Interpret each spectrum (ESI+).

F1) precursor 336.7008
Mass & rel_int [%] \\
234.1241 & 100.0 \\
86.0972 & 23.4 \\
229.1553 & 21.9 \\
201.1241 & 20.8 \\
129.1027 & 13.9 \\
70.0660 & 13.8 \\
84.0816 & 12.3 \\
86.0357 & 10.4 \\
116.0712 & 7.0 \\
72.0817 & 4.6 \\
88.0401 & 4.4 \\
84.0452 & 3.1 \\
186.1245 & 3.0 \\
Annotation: By mass alone: 116.0712 C5H10NO2+, 86.0972 C5H12N+, 84.0816 C5H10N+, 70.0660 C4H8N+. Possible markers: 86.0972 (leucine or isoleucine immonium). Formula: undetermined. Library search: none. Elutes at 9.3 min.

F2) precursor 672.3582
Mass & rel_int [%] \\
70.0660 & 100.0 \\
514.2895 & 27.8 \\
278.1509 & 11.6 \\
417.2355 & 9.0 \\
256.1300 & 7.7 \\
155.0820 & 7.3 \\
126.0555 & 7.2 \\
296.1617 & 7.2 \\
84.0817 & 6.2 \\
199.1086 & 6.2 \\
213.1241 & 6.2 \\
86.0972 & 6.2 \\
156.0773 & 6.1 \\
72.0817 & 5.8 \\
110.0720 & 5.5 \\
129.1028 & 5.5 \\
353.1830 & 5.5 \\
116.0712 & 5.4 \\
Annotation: By mass alone: 156.0773 C6H10N3O2+, 116.0712 C5H10NO2+, 110.0720 C5H8N3+, 86.0972 C5H12N+, 84.0817 C5H10N+, 72.0817 C4H10N+, 70.0660 C4H8N+. Possible markers: 70.0660 (proline immonium). Formula: undetermined. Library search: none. Elutes at 9.2 min.

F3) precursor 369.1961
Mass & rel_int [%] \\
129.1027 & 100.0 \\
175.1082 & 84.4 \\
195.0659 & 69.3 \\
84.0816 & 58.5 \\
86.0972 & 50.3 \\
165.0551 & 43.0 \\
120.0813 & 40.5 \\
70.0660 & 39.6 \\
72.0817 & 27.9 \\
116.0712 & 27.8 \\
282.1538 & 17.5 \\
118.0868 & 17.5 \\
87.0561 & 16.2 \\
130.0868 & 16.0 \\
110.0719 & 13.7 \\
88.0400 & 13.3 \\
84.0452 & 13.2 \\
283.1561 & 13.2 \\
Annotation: By mass alone: 120.0813 C8H10N+, 118.0868 C5H12NO2+, 116.0712 C5H10NO2+, 110.0719 C5H8N3+, 88.0400 C3H6NO2+, 87.0561 C3H7N2O+, 86.0972 C5H12N+, 84.0816 C5H10N+, 84.0452 C4H6NO+, 72.0817 C4H10N+, 70.0660 C4H8N+. Possible markers: 120.0813 (phenylalanine immonium), 84.0816 (lysine or pipecolate immonium), 70.0660 (proline immonium). Formula candidates: C17H29N4O3S+ (score 0.29, explains 100%). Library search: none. Elutes at 9.3 min.

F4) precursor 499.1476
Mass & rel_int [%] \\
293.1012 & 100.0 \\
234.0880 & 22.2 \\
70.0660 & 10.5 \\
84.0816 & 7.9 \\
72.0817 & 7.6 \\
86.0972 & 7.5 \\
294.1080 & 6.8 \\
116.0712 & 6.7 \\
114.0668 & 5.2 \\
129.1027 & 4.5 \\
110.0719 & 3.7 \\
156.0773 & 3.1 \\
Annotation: By mass alone: 116.0712 C5H10NO2+, 114.0668 C4H8N3O+, 86.0972 C5H12N+, 84.0816 C5H10N+, 72.0817 C4H10N+, 70.0660 C4H8N+. Formula: undetermined. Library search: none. Elutes at 9.3 min.

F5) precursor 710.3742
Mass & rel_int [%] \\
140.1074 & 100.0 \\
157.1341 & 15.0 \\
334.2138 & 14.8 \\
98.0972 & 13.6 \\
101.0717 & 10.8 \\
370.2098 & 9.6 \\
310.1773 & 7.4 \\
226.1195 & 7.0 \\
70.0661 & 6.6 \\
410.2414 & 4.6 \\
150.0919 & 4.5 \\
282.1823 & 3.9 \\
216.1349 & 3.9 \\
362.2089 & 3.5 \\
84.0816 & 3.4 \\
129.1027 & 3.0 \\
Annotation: By mass alone: 101.0717 C4H9N2O+, 98.0972 C6H12N+, 70.0661 C4H8N+. Formula: undetermined. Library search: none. Elutes at 9.2 min.

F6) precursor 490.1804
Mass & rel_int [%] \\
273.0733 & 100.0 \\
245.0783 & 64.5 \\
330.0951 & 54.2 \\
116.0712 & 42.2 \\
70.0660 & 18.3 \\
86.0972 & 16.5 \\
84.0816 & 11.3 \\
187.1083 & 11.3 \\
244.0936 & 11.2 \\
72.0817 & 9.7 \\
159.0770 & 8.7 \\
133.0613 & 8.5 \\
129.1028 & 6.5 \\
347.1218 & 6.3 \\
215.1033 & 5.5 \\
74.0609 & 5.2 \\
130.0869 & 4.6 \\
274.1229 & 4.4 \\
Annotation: By mass alone: 159.0770 C6H11N2O3+, 116.0712 C5H10NO2+, 86.0972 C5H12N+, 84.0816 C5H10N+, 74.0609 C3H8NO+, 72.0817 C4H10N+, 70.0660 C4H8N+. Possible markers: 86.0972 (leucine or isoleucine immonium), 70.0660 (proline immonium). Formula: undetermined. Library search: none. Elutes at 9.3 min.

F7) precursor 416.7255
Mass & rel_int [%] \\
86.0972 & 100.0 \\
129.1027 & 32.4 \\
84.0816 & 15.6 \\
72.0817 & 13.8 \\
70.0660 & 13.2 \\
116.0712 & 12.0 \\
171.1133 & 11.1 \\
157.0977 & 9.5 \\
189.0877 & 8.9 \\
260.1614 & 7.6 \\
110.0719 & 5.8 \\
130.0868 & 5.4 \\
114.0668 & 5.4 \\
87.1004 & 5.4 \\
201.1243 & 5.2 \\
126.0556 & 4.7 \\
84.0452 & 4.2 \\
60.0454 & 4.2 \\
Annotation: By mass alone: 116.0712 C5H10NO2+, 114.0668 C4H8N3O+, 110.0719 C5H8N3+, 86.0972 C5H12N+, 84.0816 C5H10N+, 72.0817 C4H10N+, 70.0660 C4H8N+. Possible markers: 86.0972 (leucine or isoleucine immonium), 84.0816 (lysine or pipecolate immonium). Formula: undetermined. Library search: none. Elutes at 9.2 min.

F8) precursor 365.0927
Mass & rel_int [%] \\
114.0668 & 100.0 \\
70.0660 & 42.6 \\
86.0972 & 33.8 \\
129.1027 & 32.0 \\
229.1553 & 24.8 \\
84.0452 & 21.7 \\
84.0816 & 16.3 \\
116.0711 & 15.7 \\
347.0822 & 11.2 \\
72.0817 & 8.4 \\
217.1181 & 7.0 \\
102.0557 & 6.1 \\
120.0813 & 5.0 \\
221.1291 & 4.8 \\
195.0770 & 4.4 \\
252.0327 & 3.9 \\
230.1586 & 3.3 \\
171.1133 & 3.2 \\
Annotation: Mass differences fit H2O to 347.0822. Formula candidates: C15H17N4O5S+ (score 0.59, explains 85%). If right, neutral C15H16N4O5S, [M+H]+. Under C15H17N4O5S+: main product ions: 347.0822 C15H15N4O4S+, 221.1291 C12H17N2O2+, 195.0770 C9H11N2O3+, 120.0813 C8H10N+, 114.0668 C4H8N3O+, 102.0557 C4H8NO2+, 86.0972 C5H12N+, 84.0816 C5H10N+, 84.0452 C4H6NO+, 72.0817 C4H10N+, 70.0660 C4H8N+. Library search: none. Elutes at 9.3 min.

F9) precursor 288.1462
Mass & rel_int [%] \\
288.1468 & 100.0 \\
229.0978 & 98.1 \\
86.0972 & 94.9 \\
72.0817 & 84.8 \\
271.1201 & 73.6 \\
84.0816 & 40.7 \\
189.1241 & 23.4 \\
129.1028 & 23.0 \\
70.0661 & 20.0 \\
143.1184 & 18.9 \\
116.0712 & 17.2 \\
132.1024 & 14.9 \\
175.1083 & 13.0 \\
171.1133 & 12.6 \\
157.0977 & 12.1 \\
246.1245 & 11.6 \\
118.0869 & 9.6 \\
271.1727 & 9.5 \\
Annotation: Ion formula probably C14H18N5O2+. Elutes at 9.2 min.
Peak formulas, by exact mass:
  70.0661: C4H8N+
  72.0817: C4H10N+
  84.0816: C5H10N+
  86.0972: C5H12N+
  116.0712: C5H10NO2+
  118.0869: C5H12NO2+
  129.1028: C6H13N2O+
  132.1024: C6H14NO2+
  157.0977: C7H13N2O2+
  171.1133: C8H15N2O2+
  229.0978: C13H13N2O2+ (loss of CH5N3)
  246.1245: C13H16N3O2+ (loss of CH2N2)
  271.1201: C14H15N4O2+ (loss of NH3)
  288.1468: C14H18N5O2+ precursor

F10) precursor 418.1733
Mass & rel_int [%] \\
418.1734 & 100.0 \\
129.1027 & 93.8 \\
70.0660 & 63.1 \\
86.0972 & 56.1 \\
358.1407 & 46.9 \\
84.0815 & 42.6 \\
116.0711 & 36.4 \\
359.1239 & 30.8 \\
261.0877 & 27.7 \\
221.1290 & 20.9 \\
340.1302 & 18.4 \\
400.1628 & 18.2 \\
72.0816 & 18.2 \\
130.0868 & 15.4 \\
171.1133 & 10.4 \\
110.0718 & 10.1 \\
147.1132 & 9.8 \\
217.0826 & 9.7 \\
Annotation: Likely CCn1cc(C(=O)NC(CCCNC(=N)N)C(=O)O)c(=O)c2cc3c(cc21)OCO3 or a close isomer (C19H23N5O6, [M+H]+). Class: Carboxylic acids and derivatives. Elutes at 9.2 min.
Ranked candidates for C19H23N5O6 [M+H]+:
  0.13 CCn1cc(C(=O)NC(CCCNC(=N)N)C(=O)O)c(=O)c2cc3c(cc21)OCO3
  0.87 not listed
Peak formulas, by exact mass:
  70.0660: C4H8N+
  72.0816: C4H10N+
  84.0815: C5H10N+
  86.0972: C5H12N+
  110.0718: C5H8N3+
  116.0711: C5H10NO2+
  129.1027: C6H13N2O+
  130.0868: C6H12NO2+
  147.1132: C6H15N2O2+
  171.1133: C8H15N2O2+
  217.0826: C8H13N2O5+
  221.1290: C12H17N2O2+
  261.0877: C13H13N2O4+
  340.1302: C18H18N3O4+ (loss of CH6N2O2)
  358.1407: C18H20N3O5+ (loss of CH4N2O)
  359.1239: C16H17N5O5+•
  400.1628: C19H22N5O5+ (loss of H2O)
  418.1734: C19H24N5O6+ precursor

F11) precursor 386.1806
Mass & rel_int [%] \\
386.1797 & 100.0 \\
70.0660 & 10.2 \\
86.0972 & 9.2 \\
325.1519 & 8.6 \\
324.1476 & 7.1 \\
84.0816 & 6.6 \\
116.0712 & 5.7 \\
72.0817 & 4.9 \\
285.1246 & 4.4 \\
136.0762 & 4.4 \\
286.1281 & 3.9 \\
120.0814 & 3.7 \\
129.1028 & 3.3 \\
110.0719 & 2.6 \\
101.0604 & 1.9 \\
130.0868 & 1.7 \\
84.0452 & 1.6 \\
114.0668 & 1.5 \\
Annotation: By mass alone: 120.0814 C8H10N+, 116.0712 C5H10NO2+, 114.0668 C4H8N3O+, 110.0719 C5H8N3+, 101.0604 C5H9O2+, 86.0972 C5H12N+, 84.0816 C5H10N+, 84.0452 C4H6NO+, 72.0817 C4H10N+, 70.0660 C4H8N+. Possible markers: 120.0814 (phenylalanine immonium), 110.0719 (histidine immonium), 86.0972 (leucine or isoleucine immonium). Formula: undetermined. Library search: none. Elutes at 9.3 min.

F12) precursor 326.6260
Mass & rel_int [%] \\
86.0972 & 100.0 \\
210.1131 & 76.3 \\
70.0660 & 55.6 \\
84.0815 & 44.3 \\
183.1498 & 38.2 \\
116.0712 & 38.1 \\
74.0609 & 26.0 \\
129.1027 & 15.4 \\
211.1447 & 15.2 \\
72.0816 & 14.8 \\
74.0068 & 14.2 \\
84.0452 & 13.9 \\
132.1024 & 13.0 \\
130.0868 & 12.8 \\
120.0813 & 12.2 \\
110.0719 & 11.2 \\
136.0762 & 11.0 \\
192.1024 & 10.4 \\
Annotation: By mass alone: 120.0813 C8H10N+, 116.0712 C5H10NO2+, 110.0719 C5H8N3+, 86.0972 C5H12N+, 84.0815 C5H10N+, 84.0452 C4H6NO+, 74.0609 C3H8NO+, 72.0816 C4H10N+, 70.0660 C4H8N+. Possible markers: 84.0815 (lysine or pipecolate immonium), 70.0660 (proline immonium). Formula: undetermined. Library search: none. Elutes at 9.2 min.

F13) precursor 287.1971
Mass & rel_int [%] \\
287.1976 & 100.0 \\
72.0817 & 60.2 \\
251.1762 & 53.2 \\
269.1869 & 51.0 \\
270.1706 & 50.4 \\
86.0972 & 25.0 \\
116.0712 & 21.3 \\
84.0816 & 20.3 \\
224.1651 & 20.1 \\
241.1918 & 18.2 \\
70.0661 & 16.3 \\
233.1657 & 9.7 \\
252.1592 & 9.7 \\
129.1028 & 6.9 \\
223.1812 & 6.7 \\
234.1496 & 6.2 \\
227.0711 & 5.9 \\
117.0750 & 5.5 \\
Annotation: Tentatively the lipid FA 10:2;O3 amide of putrescine (C14H26N2O4, [M+H]+). Elutes at 9.2 min.
Peak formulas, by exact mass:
  70.0661: C4H8N+
  72.0817: C4H10N+
  84.0816: C5H10N+
  86.0972: C5H12N+
  116.0712: C5H10NO2+
  129.1028: C6H13N2O+
  223.1812: C13H23N2O+ (loss of CH2O2 + H2O)
  224.1651: C13H22NO2+ (loss of CH5NO2)
  233.1657: C14H21N2O+ (loss of 3 H2O)
  234.1496: C14H20NO2+ (loss of 2 H2O + NH3)
  241.1918: C13H25N2O2+ (loss of CH2O2)
  251.1762: C14H23N2O2+ (loss of 2 H2O)
  269.1869: C14H25N2O3+ (loss of H2O)
  270.1706: C14H24NO4+ (loss of NH3)
  287.1976: C14H27N2O4+ precursor

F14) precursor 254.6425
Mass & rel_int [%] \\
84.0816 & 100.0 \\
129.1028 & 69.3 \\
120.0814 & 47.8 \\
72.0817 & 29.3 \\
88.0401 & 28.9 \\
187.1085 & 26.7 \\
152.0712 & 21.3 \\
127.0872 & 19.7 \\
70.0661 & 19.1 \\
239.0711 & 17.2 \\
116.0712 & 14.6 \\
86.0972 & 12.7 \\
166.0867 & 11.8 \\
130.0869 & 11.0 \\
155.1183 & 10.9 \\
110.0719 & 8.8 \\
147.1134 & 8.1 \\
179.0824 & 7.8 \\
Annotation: Formula: undetermined. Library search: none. Elutes at 9.3 min.

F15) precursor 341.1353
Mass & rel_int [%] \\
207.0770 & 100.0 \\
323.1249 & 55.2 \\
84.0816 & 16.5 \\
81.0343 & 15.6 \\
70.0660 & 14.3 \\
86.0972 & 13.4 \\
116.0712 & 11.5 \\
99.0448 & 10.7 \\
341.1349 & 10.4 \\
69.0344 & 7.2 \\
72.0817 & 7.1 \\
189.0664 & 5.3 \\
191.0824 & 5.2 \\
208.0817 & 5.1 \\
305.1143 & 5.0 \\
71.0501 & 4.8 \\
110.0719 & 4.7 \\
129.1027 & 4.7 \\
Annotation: Ion formula probably C15H21N2O7+. Elutes at 9.2 min.
Ranked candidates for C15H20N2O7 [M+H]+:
  0.12 Cc1cc2[nH]c(=O)c(=O)n(CC(O)C(O)C(O)CO)c2cc1CO (in silico)
  0.88 not listed
Peak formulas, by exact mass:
  69.0344: C4H5O+
  70.0660: C4H8N+
  71.0501: C4H7O+
  72.0817: C4H10N+
  81.0343: C5H5O+
  84.0816: C5H10N+
  86.0972: C5H12N+
  99.0448: C5H7O2+
  116.0712: C5H10NO2+
  129.1027: C6H13N2O+
  189.0664: C10H9N2O2+
  191.0824: C10H11N2O2+
  207.0770: C10H11N2O3+
  305.1143: C15H17N2O5+ (loss of 2 H2O)
  323.1249: C15H19N2O6+ (loss of H2O)
  341.1349: C15H21N2O7+ precursor

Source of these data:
Species: Mus musculus
Mass spectrometer: Q-Exactive
Study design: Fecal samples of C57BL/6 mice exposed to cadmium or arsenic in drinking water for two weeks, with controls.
Time: 2 weeks exposure
Method: nanoLC Q-Exactive positive DDA
Material: feces
Strain: C57BL/6
Medium: drinking water
Data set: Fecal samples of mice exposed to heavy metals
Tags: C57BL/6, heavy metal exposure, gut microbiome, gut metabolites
